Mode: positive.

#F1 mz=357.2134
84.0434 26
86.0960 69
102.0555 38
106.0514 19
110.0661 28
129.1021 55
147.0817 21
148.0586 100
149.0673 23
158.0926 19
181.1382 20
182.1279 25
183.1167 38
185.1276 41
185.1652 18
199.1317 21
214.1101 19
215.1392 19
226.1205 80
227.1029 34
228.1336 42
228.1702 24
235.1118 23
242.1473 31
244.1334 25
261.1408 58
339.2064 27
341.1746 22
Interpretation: Ion C16H29N4O5+, likely [M+H]+ of C16H28N4O5; structure open. This scan alone may not settle the call. Observed at 132 s.
Chance of each structure for C16H28N4O5 [M+H]+: Pro-Gln-Ile, CCC(C)C(NC(=O)C(CCC(N)=O)NC(=O)C1CCCN1)C(=O)O 0.14 | something else 0.86
Peak formulas, by exact mass: 84.0434 = C4H6NO+ | 86.0960 = C5H12N+ | 102.0555 = C4H8NO2+ | 106.0514 = C3H8NO3+ | 129.1021 = C6H13N2O+ | 147.0817 = C10H11O+ | 158.0926 = C6H12N3O2+ (C10H17NO3 lost) | 182.1279 = C9H16N3O+ (C7H13NO4 lost) | 183.1167 = C14H15+ (C2H14N4O5 lost) | 185.1276 = C9H17N2O2+ (C7H12N2O3 lost) | 185.1652 = C10H21N2O+ (C6H8N2O4 lost) | 199.1317 = C11H19O3+ (C5H10N4O2 lost) | 215.1392 = C10H19N2O3+ (C6H10N2O2 lost) | 227.1029 = C10H15N2O4+ (C6H14N2O lost) | 228.1336 = C10H18N3O3+ (C6H11NO2 lost) | 228.1702 = C11H22N3O2+ (C5H7NO3 lost) | 242.1473 = C11H20N3O3+ (C5H9NO2 lost) | 244.1334 = C15H18NO2+ (CH11N3O3 lost)

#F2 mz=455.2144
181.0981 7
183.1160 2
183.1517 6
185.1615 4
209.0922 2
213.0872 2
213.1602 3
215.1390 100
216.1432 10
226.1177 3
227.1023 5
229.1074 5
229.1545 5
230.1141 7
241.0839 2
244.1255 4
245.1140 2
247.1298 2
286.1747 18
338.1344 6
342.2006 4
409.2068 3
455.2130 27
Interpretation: Ion C20H31N4O8+, likely [M+H]+ of C20H30N4O8; structure open. Observed at 133 s.
Chance of each structure for C20H30N4O8 [M+H]+: CC(C)C(NC(=O)C1CCCN1C(=O)C(CCC(=O)O)NC(=O)C1CCC(=O)N1)C(=O)O (in silico) 0.16 | something else 0.84
Peak formulas, by exact mass: 181.0981 = C9H13N2O2+ | 215.1390 = C10H19N2O3+ | 227.1023 = C10H15N2O4+ | 229.1545 = C11H21N2O3+ | 230.1141 = C9H16N3O4+ | 286.1747 = C13H24N3O4+ (C7H7NO4 lost) | 338.1344 = C15H20N3O6+ (C5H11NO2 lost) | 455.2130 = C20H31N4O8+ precursor

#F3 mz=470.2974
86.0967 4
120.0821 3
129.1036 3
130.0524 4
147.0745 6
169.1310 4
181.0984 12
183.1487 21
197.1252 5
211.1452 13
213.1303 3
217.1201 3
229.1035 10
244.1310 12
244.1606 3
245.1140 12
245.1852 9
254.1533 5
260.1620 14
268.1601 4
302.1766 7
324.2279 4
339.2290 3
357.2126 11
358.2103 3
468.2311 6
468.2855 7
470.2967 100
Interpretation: Tentative composition C22H40N5O6+. This ion alone may not settle the call. Observed at 134 s.
Peak formulas, by exact mass: 86.0967 = C5H12N+ | 120.0821 = C8H10N+ | 129.1036 = C6H13N2O+ | 181.0984 = C9H13N2O2+ | 183.1487 = C10H19N2O+ | 197.1252 = C5H17N4O4+ | 211.1452 = C11H19N2O2+ | 229.1035 = C18H13+ | 245.1852 = C12H25N2O3+ | 254.1533 = C17H20NO+ | 268.1601 = C8H22N5O5+ | 324.2279 = C17H30N3O3+ (C5H10N2O3 lost) | 339.2290 = C18H31N2O4+ (C4H9N3O2 lost) | 470.2967 = C22H40N5O6+ precursor

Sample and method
Organism or sample type: Staphylococcus epidermidis
Mass spectrometer: maXis
Sample: extract: methanol; medium: Tryptic Soy Broth; material: bacterial culture supernatant extract; setting: healthy human skin isolate
Data set: Staphylococcus healthy skin isolates
MassIVE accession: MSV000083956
